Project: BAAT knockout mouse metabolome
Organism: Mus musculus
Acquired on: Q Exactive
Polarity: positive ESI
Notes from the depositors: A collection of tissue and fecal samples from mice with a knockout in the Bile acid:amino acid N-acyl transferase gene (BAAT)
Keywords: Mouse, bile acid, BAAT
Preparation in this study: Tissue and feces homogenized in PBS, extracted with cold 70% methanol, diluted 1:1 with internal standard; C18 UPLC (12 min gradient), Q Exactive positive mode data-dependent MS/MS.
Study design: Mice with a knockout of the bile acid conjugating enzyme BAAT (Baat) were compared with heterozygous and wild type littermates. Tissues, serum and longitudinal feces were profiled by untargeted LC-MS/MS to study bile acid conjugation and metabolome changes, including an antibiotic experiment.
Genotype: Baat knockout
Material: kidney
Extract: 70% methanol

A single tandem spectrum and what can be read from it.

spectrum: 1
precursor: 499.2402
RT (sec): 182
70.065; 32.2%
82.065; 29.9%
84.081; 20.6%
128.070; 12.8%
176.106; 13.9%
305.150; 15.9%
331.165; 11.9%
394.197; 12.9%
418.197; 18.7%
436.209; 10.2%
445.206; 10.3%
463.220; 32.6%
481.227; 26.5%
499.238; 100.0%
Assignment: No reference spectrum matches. Tentative formulas, best first: C22H35N4O9+ (89% of fragment height). Mass differences fit 2 H2O to 463.220. Fragments with one fitting formula: 128.070 C6H10NO2+, 84.081 C5H10N+, 82.065 C5H8N+, 70.065 C4H8N+.
